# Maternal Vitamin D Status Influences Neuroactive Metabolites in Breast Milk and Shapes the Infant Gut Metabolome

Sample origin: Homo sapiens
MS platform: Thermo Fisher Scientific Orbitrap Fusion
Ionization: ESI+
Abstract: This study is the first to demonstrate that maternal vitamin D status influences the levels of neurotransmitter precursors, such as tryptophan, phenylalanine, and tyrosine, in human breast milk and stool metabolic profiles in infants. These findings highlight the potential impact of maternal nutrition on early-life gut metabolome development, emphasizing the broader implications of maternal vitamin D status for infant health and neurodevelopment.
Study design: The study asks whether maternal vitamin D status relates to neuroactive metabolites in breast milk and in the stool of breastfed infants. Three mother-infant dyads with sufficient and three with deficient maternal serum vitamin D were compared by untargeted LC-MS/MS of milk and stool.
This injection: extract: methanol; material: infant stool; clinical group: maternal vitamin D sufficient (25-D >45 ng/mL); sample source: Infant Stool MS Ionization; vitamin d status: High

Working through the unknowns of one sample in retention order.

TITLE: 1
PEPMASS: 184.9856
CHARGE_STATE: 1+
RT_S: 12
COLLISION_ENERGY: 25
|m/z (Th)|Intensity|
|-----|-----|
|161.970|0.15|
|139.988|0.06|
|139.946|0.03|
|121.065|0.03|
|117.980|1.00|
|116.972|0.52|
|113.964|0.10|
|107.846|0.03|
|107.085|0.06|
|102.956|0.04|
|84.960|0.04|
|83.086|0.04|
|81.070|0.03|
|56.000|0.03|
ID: Reads as inorganic or metal-containing ion. Estimated probability 0.80.

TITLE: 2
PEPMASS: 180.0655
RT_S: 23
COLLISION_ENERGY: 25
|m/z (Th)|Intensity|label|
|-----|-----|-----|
|180.065|0.37|C9H10NO3+ (precursor)|
|152.070|0.63|C8H10NO2+ (loss of CO)|
|138.091|0.04||
|138.085|0.11||
|138.080|0.05||
|137.877|0.03||
|137.082|1.00||
|134.060|0.35|C8H8NO+ (loss of CH2O2)|
|129.979|0.07||
|122.060|0.04||
|120.056|0.06||
|117.980|0.08||
|116.972|0.13||
|111.968|0.10||
|108.044|0.97|C6H6NO+ (loss of C3H4O2)|
|106.065|0.27|C7H8N+ (loss of C2H2O3)|
|96.064|0.04||
|95.060|0.30||
|80.049|0.08|C5H6N+ (loss of C4H4O3)|
|79.054|0.07|C6H7+ (loss of C3H3NO3)|
|68.050|0.08|C4H6N+ (loss of C5H4O3)|
ID: Ion formula C9H10NO3+; adduct and structure open. Estimated probability 1.00.
Structure candidates, most likely first: 13% 2-[2-formyl-5-(hydroxymethyl)pyrrol-1-yl]propanoic acid, CC(C(=O)O)n1c(C=O)ccc1CO as [M+H-H2O]+ (in silico); 11% CC1C(=O)OCc2ccc(C=O)n21 as [M+H]+; 76% other

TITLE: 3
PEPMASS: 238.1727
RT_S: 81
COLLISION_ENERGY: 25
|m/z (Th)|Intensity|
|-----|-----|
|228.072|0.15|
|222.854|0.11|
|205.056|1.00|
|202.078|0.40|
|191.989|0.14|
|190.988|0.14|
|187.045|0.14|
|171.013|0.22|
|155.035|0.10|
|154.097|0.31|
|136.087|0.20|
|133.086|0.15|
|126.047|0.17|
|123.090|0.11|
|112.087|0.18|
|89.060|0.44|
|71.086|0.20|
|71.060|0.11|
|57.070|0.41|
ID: No confident formula. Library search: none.

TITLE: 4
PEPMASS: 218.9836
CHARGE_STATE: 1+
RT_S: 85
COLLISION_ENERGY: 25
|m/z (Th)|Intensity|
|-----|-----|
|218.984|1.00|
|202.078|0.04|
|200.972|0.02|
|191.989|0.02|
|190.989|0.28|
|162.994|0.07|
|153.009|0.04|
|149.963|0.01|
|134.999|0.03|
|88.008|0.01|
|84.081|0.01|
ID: Probably not a sample metabolite as such: calcium adduct ion, CaC8H5NO4+. Estimated probability 0.87.

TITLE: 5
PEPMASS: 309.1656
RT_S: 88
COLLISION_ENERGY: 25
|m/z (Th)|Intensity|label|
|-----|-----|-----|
|309.166|1.00|C12H25N2O7+ (precursor)|
|291.155|0.31|C12H23N2O6+ (loss of H2O)|
|273.145|0.55|C12H21N2O5+ (loss of 2 H2O)|
|258.963|0.13||
|258.900|0.09||
|255.133|0.15|C12H19N2O4+ (loss of 3 H2O)|
|241.109|0.16||
|240.113|0.18||
|225.123|0.75|C11H17N2O3+ (loss of CH8O4)|
|202.078|0.32||
|173.011|0.24||
|172.014|0.31||
|171.014|0.37||
|130.086|0.28|C6H12NO2+ (loss of C6H13NO5)|
|128.071|0.55|C6H10NO2+ (loss of C6H15NO5)|
|117.091|0.13|C6H13O2+ (loss of C6H12N2O5)|
|110.060|0.12|C6H8NO+ (loss of C6H17NO6)|
|84.081|0.40|C5H10N+|
|81.033|0.11|C5H5O+|
|63.019|0.10||
|62.967|0.10||
|59.049|0.12|C3H7O+|
ID: [M+H]+ of C12H24N2O7; a weak lead is fructosyl-lysine, NC(CCCCNCC(=O)C(O)C(O)C(O)CO)C(=O)O or something close to it. Class: Carboxylic acids and derivatives. Estimated probability 0.58.
Structure candidates for C12H24N2O7 [M+H]+, most likely first: 34% fructosyl-lysine, NC(CCCCNCC(=O)C(O)C(O)C(O)CO)C(=O)O; 3% NC(CCCCNCC1(O)OCC(O)C(O)C1O)C(=O)O; 63% other

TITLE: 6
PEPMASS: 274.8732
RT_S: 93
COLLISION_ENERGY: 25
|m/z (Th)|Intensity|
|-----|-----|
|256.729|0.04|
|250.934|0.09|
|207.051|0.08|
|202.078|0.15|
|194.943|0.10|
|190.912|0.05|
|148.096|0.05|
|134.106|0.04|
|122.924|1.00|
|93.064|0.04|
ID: Reads as inorganic or metal-containing ion. Estimated probability 0.80.

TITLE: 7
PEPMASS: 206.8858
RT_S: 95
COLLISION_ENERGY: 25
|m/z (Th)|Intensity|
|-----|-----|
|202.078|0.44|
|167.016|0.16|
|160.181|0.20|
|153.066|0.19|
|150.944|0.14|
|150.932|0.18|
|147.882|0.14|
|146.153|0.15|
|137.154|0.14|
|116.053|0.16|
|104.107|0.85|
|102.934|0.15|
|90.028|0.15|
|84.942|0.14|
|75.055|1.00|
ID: No confident formula. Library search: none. The spectrum may be mixed.

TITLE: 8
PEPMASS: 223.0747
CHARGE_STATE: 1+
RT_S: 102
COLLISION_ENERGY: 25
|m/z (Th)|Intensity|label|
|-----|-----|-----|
|223.075|0.19|C7H15N2O4S+ (precursor)|
|202.078|0.06||
|194.982|0.02||
|194.118|0.08||
|149.024|0.04||
|148.112|0.06||
|138.055|0.10|C7H8NO2+ (loss of H7NO2S)|
|134.027|1.00|C4H8NO2S+ (loss of C3H7NO2)|
|112.051|0.28||
|110.060|0.09|C6H8NO+ (loss of CH7NO3S)|
|88.022|0.45|C3H6NS+ (loss of C4H9NO4)|
|82.065|0.05|C5H8N+ (loss of C2H7NO4S)|
|75.960|0.02||
|73.029|0.02||
|56.050|0.05|C3H6N+ (loss of C4H9NO4S)|
ID: [M+H]+ of C7H14N2O4S, probably Cystathionine, NC(CCSCC(N)C(=O)O)C(=O)O. Estimated probability 0.85. The spectrum may be mixed.
Structure candidates for C7H14N2O4S [M+H]+, most likely first: 85% Cystathionine, NC(CCSCC(N)C(=O)O)C(=O)O; 15% other
